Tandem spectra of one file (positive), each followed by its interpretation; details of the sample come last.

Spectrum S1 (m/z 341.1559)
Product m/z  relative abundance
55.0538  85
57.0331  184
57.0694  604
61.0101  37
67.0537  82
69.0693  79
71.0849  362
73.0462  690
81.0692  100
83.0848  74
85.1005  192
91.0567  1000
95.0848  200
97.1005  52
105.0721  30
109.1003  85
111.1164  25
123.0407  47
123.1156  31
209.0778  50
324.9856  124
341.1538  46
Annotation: Best ion formula, uncertain: C15H26NaO7+. Another ion of the same compound would help confirm this. RT = 731 s

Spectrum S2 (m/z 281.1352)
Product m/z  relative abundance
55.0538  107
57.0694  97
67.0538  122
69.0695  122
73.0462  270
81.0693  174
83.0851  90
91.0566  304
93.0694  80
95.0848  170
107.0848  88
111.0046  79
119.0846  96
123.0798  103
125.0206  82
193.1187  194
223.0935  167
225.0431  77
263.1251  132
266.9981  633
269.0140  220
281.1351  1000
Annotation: Best ion formula, uncertain: C13H22NaO5+. Another ion of the same compound would help confirm this. RT = 736 s.
Fragment ions: 281.1351 = C13H22NaO5+ precursor; 223.0935 = C10H16NaO4+ (loss of C3H6O); 193.1187 = C10H18NaO2+ (loss of C3H4O3); 125.0206 = C4H6NaO3+ (loss of C9H16O2); 123.0798 = C8H11O+ (loss of C5H11NaO4); 119.0846 = C9H11+ (loss of C4H11NaO5); 111.0046 = C3H4NaO3+ (loss of C10H18O2); 107.0848 = C8H11+ (loss of C5H11NaO5); 95.0848 = C7H11+ (loss of C6H11NaO5); 93.0694 = C7H9+ (loss of C6H13NaO5); 83.0851 = C6H11+ (loss of C7H11NaO5); 81.0693 = C6H9+; 69.0695 = C5H9+; 67.0538 = C5H7+; 57.0694 = C4H9+; 55.0538 = C4H7+

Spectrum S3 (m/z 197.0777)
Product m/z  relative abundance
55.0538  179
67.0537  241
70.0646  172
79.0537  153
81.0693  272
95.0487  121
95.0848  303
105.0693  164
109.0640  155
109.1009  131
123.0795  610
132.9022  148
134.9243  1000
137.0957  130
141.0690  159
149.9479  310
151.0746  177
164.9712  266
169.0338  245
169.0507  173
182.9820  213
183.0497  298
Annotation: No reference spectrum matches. No confident formula. Low-mass fragments fit 95.0848 C7H11+, 81.0693 C6H9+, 67.0537 C5H7+, 55.0538 C4H7+. RT = 733 s

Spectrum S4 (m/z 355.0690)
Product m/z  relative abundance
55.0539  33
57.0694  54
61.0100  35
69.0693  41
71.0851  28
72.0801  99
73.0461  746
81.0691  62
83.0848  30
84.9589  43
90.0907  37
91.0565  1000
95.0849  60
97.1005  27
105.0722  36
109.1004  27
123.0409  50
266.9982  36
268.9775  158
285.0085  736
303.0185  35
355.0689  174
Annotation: Reads as siloxane background ion. RT = 735 s

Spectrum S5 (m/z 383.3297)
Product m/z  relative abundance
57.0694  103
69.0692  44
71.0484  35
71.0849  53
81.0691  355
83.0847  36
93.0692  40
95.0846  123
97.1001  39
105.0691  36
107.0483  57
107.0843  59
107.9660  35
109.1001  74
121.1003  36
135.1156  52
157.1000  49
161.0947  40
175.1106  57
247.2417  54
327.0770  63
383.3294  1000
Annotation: [M+H]+ of C27H42O; a weak lead is 3,5-cholestadien-7-one, CC(C)CCCC(C)C1CCC2C3C(=O)C=C4C=CCCC4(C)C3CCC12C or something close to it. RT = 730 s.
Fragment ions: 383.3294 = C27H43O+ precursor; 175.1106 = C12H15O+; 161.0947 = C11H13O+; 157.1000 = C12H13+; 135.1156 = C10H15+; 121.1003 = C9H13+; 109.1001 = C8H13+; 107.0843 = C8H11+; 107.0483 = C7H7O+; 105.0691 = C8H9+; 97.1001 = C7H13+; 95.0846 = C7H11+; 93.0692 = C7H9+; 83.0847 = C6H11+; 81.0691 = C6H9+; 71.0849 = C5H11+; 71.0484 = C4H7O+; 69.0692 = C5H9+; 57.0694 = C4H9+
Ranked candidates for C27H42O [M+H]+: 3,5-cholestadien-7-one, CC(C)CCCC(C)C1CCC2C3C(=O)C=C4C=CCCC4(C)C3CCC12C 41%; CC(C)CCCC(C)C1CCC2C3=CC=C4CC(=O)CCC4(C)C3CCC21C 20%; CC(C)CCCC(C)C1CCC2C3=CC(=O)C4CC=CCC4(C)C3CCC21C 6%; something else 33%

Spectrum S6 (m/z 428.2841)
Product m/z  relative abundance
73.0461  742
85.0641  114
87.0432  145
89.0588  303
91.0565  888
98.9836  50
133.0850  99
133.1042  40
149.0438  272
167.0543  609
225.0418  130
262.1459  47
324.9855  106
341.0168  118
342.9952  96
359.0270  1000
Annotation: Reads as siloxane background ion. RT = 733 s

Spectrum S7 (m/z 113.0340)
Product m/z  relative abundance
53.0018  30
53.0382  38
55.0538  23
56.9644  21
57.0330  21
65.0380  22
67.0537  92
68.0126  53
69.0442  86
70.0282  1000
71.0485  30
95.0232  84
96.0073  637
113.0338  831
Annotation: [M+H]+ of C4H4N2O2; best candidate, uncertain: Uracil, O=c1cc[nH]c(=O)[nH]1. RT = 733 s.
Fragment ions: 113.0338 = C4H5N2O2+ precursor; 96.0073 = C4H2NO2+ (loss of NH3); 95.0232 = C4H3N2O+ (loss of H2O); 70.0282 = C3H4NO+ (loss of HNCO); 69.0442 = C3H5N2+ (loss of CO2); 68.0126 = C3H2NO+ (loss of CH3NO)
Ranked candidates for C4H4N2O2 [M+H]+: Uracil, O=c1cc[nH]c(=O)[nH]1 61%; something else 39%

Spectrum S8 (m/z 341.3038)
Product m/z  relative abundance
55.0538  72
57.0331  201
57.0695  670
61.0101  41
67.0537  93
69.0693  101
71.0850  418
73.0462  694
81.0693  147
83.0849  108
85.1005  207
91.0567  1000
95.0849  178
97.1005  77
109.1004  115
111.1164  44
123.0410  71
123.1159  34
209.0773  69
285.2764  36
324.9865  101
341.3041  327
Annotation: Composition C21H41O3+; not identified further. RT = 732 s.
Fragment ions: 341.3041 = C21H41O3+ precursor; 111.1164 = C8H15+; 109.1004 = C8H13+; 97.1005 = C7H13+; 95.0849 = C7H11+; 85.1005 = C6H13+; 83.0849 = C6H11+; 81.0693 = C6H9+; 71.0850 = C5H11+; 69.0693 = C5H9+; 67.0537 = C5H7+; 57.0695 = C4H9+; 57.0331 = C3H5O+; 55.0538 = C4H7+

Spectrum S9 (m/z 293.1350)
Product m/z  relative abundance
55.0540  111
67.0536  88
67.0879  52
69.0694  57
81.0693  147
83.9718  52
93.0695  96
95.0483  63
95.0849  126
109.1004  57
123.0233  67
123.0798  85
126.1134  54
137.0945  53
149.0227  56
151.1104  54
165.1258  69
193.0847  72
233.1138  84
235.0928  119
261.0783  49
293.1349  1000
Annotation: Best ion formula, uncertain: C14H22NaO5+. RT = 735 s.
Fragment ions: 293.1349 = C14H22NaO5+ precursor; 235.0928 = C11H16NaO4+ (loss of C3H6O); 233.1138 = C12H18NaO3+ (loss of C2H4O2); 193.0847 = C11H13O3+ (loss of C3H9NaO2); 165.1258 = C11H17O+ (loss of C3H5NaO4); 151.1104 = C10H15O+ (loss of C4H7NaO4); 149.0227 = C8H5O3+ (loss of C6H17NaO2); 137.0945 = C9H13O+ (loss of C5H9NaO4); 123.0798 = C8H11O+ (loss of C6H11NaO4); 109.1004 = C8H13+ (loss of C6H9NaO5); 95.0849 = C7H11+ (loss of C7H11NaO5); 95.0483 = C6H7O+ (loss of C8H15NaO4); 93.0695 = C7H9+; 81.0693 = C6H9+; 69.0694 = C5H9+; 67.0536 = C5H7+; 55.0540 = C4H7+

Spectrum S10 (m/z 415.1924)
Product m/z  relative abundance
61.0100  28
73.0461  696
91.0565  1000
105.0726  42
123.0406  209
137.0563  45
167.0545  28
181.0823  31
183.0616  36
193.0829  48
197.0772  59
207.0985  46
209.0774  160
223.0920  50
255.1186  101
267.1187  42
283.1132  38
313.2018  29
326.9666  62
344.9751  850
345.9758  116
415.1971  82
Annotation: Best ion formula, uncertain: C18H32NaO9+. Another ion of the same compound would help confirm this. Much of the strong signal is not assigned to this ion. RT = 734 s

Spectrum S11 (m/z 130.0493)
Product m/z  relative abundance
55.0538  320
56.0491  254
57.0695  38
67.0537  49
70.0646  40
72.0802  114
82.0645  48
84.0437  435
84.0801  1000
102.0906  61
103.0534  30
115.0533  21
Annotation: Ion C5H8NO3+, likely [M+H]+ of C5H7NO3; structure open. RT = 730 s

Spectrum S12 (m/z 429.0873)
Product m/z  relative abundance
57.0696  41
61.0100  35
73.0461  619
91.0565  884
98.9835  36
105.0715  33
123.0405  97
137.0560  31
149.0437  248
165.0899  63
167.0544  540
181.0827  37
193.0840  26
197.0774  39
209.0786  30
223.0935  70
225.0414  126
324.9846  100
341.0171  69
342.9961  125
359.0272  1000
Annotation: Reads as siloxane background ion. RT = 736 s

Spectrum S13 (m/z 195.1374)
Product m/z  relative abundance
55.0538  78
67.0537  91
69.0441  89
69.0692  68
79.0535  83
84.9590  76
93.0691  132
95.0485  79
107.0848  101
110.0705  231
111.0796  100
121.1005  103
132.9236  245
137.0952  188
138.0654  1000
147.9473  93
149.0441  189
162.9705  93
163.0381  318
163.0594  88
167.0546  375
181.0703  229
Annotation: Ion C12H19O2+, likely [M+H]+ of C12H18O2; structure open. Much of the strong signal is not assigned to this ion. RT = 735 s

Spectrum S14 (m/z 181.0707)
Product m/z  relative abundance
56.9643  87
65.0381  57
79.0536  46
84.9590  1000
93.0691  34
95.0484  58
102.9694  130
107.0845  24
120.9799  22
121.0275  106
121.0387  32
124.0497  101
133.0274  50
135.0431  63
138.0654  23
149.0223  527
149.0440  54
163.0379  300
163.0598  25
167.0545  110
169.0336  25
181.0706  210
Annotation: Best ion formula, uncertain: C7H9N4O2+. A better scan would help confirm this. RT = 730 s

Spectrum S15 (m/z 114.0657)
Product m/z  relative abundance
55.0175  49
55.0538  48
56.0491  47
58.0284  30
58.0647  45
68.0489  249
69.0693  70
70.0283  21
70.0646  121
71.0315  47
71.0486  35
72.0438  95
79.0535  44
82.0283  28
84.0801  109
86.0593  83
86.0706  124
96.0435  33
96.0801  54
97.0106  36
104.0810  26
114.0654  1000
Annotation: Ion C4H8N3O+, likely [M+H]+ of C4H7N3O; structure open. RT = 731 s

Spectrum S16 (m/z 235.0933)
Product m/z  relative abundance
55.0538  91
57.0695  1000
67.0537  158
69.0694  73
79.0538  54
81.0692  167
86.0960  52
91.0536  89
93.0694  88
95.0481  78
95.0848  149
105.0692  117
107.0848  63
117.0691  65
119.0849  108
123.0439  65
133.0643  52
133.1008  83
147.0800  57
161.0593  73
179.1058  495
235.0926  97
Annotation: Best ion formula, uncertain: C11H16NaO4+. RT = 736 s.
Fragment ions: 235.0926 = C11H16NaO4+ precursor; 161.0593 = C10H9O2+ (loss of CH7NaO2); 147.0800 = C10H11O+ (loss of CH5NaO3); 133.1008 = C10H13+ (loss of CH3NaO4); 133.0643 = C9H9O+ (loss of C2H7NaO3); 123.0439 = C7H7O2+ (loss of C4H9NaO2); 119.0849 = C9H11+ (loss of C2H5NaO4); 117.0691 = C9H9+ (loss of C2H7NaO4); 107.0848 = C8H11+ (loss of C3H5NaO4); 105.0692 = C8H9+ (loss of C3H7NaO4); 95.0848 = C7H11+ (loss of C4H5NaO4); 95.0481 = C6H7O+ (loss of C5H9NaO3); 93.0694 = C7H9+ (loss of C4H7NaO4); 91.0536 = C7H7+ (loss of C4H9NaO4); 81.0692 = C6H9+ (loss of C5H7NaO4); 79.0538 = C6H7+ (loss of C5H9NaO4); 69.0694 = C5H9+ (loss of C6H7NaO4); 67.0537 = C5H7+ (loss of C6H9NaO4); 57.0695 = C4H9+ (loss of C7H7NaO4); 55.0538 = C4H7+ (loss of C7H9NaO4)

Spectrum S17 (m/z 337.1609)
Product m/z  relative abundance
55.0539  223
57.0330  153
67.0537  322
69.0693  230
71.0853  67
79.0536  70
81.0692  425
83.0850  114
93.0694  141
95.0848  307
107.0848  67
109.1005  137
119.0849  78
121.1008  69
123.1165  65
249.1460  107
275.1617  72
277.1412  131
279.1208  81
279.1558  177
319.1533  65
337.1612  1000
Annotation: Ion C16H26NaO6+, likely [M+Na]+ of C16H26O6; structure open. RT = 734 s.
Fragment ions: 337.1612 = C16H26NaO6+ precursor; 277.1412 = C16H21O4+ (loss of H5NaO2); 249.1460 = C15H21O3+ (loss of CH5NaO3); 123.1165 = C9H15+; 121.1008 = C9H13+; 119.0849 = C9H11+; 109.1005 = C8H13+; 107.0848 = C8H11+; 95.0848 = C7H11+; 93.0694 = C7H9+; 83.0850 = C6H11+; 81.0692 = C6H9+; 79.0536 = C6H7+; 71.0853 = C5H11+; 69.0693 = C5H9+; 67.0537 = C5H7+; 57.0330 = C3H5O+; 55.0539 = C4H7+

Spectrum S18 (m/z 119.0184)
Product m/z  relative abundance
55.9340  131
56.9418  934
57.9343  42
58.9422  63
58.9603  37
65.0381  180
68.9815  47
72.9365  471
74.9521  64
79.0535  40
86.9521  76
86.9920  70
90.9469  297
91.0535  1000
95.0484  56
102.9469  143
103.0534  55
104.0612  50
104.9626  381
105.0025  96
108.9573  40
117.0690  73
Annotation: Reads as inorganic or metal-containing ion. RT = 730 s

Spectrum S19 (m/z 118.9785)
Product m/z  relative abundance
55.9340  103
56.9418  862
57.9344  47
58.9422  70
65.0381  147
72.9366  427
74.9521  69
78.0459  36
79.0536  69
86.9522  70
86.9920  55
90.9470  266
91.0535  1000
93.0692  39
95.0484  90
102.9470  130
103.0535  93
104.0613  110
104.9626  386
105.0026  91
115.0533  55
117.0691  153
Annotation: Likely iron adduct ion: FeC2H7O2+. RT = 733 s

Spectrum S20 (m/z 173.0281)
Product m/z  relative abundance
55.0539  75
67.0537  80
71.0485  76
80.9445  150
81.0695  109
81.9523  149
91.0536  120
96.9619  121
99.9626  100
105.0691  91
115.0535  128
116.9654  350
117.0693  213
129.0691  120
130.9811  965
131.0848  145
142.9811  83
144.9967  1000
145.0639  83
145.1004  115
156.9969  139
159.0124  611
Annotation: Reads as inorganic or metal-containing ion. A better scan would help confirm this. RT = 734 s

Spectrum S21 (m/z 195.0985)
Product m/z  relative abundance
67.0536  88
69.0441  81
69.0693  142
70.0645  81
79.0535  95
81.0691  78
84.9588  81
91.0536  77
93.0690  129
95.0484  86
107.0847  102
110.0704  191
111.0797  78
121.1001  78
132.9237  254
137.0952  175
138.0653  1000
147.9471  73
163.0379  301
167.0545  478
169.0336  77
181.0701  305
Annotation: Best ion formula, uncertain: C9H16NaO3+. May be an in-source fragment. RT = 736 s

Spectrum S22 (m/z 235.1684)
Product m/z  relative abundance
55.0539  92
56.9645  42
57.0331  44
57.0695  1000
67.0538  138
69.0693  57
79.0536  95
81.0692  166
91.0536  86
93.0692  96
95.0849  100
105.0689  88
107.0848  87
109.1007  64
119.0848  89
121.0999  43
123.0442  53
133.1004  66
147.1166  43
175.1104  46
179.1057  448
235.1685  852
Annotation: [M+H]+ of C15H22O2; a weak lead is 3,5-Ditert-butyl-4-hydroxybenzaldehyde, CC(C)(C)c1cc(C=O)cc(C(C)(C)C)c1O or something close to it. RT = 731 s.
Fragment ions: 235.1685 = C15H23O2+ precursor; 179.1057 = C11H15O2+ (loss of C4H8); 175.1104 = C12H15O+ (loss of C3H8O); 147.1166 = C11H15+ (loss of C4H8O2); 133.1004 = C10H13+ (loss of C5H10O2); 123.0442 = C7H7O2+ (loss of C8H16); 121.0999 = C9H13+ (loss of C6H10O2); 119.0848 = C9H11+ (loss of C6H12O2); 109.1007 = C8H13+ (loss of C7H10O2); 107.0848 = C8H11+ (loss of C7H12O2); 105.0689 = C8H9+ (loss of C7H14O2); 95.0849 = C7H11+ (loss of C8H12O2); 93.0692 = C7H9+ (loss of C8H14O2); 91.0536 = C7H7+ (loss of C8H16O2); 81.0692 = C6H9+ (loss of C9H14O2); 79.0536 = C6H7+ (loss of C9H16O2); 69.0693 = C5H9+ (loss of C10H14O2); 67.0538 = C5H7+ (loss of C10H16O2); 57.0695 = C4H9+ (loss of C11H14O2); 57.0331 = C3H5O+ (loss of C12H18O); 55.0539 = C4H7+ (loss of C11H16O2)
Ranked candidates for C15H22O2 [M+H]+: 3,5-Ditert-butyl-4-hydroxybenzaldehyde, CC(C)(C)c1cc(C=O)cc(C(C)(C)C)c1O 36%; 3,5-Di-tert-butylsalicylaldehyde, CC(C)(C)c1cc(C=O)c(O)c(C(C)(C)C)c1 12%; something else 52%

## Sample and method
Acquired on: Orbitrap Fusion Lumos
Sample: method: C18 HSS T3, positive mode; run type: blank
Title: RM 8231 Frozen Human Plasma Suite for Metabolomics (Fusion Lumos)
